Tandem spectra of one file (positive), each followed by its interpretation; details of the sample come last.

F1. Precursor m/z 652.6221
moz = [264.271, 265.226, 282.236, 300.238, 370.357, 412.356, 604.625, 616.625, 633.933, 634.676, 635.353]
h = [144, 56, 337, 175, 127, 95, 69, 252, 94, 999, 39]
Ion formula C41H82NO4+; adduct and structure open. A better scan would help confirm this. It comes off at 24.4 min.

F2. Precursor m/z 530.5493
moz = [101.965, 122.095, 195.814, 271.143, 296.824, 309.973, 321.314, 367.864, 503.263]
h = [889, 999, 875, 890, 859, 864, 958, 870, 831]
Best ion formula, uncertain: C33H72NO3+. Another ion of the same compound would help confirm this. It comes off at 24.4 min.

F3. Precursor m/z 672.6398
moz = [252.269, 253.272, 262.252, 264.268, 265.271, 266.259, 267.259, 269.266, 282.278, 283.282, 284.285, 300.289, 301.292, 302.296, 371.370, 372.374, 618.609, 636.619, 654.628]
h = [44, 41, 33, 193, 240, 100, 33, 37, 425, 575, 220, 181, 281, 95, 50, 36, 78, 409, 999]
Best ion formula, uncertain: C41H84NO5+. What was isolated is the M+2 isotope of that ion. It comes off at 24.5 min.

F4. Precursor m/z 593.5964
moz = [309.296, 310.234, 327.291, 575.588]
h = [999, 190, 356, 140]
Ion formula C38H77N2O2+; adduct and structure open. A better scan would help confirm this. Much of the strong signal is not assigned to this ion. It comes off at 24.4 min.

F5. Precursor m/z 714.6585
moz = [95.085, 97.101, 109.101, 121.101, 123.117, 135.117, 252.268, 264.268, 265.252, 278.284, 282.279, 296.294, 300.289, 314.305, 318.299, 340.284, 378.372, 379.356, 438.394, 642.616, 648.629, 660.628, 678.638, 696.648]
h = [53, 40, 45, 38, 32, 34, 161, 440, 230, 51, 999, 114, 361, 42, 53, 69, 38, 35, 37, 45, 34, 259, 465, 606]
A weak lead: Cer 43:0;O5, C43H87NO6, [M+H]+. Estimated probability 0.59. It comes off at 24.5 min.
Annotated peaks: 95.085 C7H11+; 109.101 C8H13+; 252.268 C17H34N+; 264.268 C18H34N+; 265.252 C18H33O+; 278.284 C19H36N+; 282.279 C18H36NO+; 296.294 C19H38NO+; 300.289 C18H38NO2+; 314.305 C19H40NO2+; 318.299 C18H40NO3+; 340.284 C20H38NO3+; 642.616 C43H80NO2+ (H8O4 lost); 660.628 C43H82NO3+ (3 H2O lost); 678.638 C43H84NO4+ (2 H2O lost); 696.648 C43H86NO5+ (H2O lost)

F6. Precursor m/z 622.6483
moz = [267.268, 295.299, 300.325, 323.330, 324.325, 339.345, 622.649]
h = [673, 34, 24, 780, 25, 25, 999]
Best ion formula, uncertain: C41H84NO2+. Estimated probability 0.86. It comes off at 24.6 min.
Annotated peaks: 267.268 C18H35O+; 295.299 C20H39O+; 323.330 C22H43O+; 622.649 C41H84NO2+ precursor

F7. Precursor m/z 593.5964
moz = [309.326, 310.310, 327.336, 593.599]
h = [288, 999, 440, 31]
[M+H]+ of C38H76N2O2; probably CCCCCCCCCCCCCCCCCC(=O)NCCNC(=O)CCCCCCCCCCCCCCCCC or a near isomer. Likely class: Fatty Acyls. Estimated probability 0.75. It comes off at 24.4 min.
Ranked candidates for C38H76N2O2 [M+H]+: CCCCCCCCCCCCCCCCCC(=O)NCCNC(=O)CCCCCCCCCCCCCCCCC 0.75; none of these 0.25
Annotated peaks: 309.326 C20H41N2+; 310.310 C20H40NO+; 327.336 C20H43N2O+; 593.599 C38H77N2O2+ precursor

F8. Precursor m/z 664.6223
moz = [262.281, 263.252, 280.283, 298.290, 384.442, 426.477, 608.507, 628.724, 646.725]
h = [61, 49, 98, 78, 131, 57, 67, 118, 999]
Ion formula C42H82NO4+; adduct and structure open. A better scan would help confirm this. Much of the strong signal is not assigned to this ion. It comes off at 24.5 min.

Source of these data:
Source given for the study: soil microbial community
MS platform: LTQ Orbitrap Velos Pro
Material: arid grassland soil
Treatment: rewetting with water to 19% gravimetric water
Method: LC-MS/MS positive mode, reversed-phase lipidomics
Time: 180 min after wet-up
Project: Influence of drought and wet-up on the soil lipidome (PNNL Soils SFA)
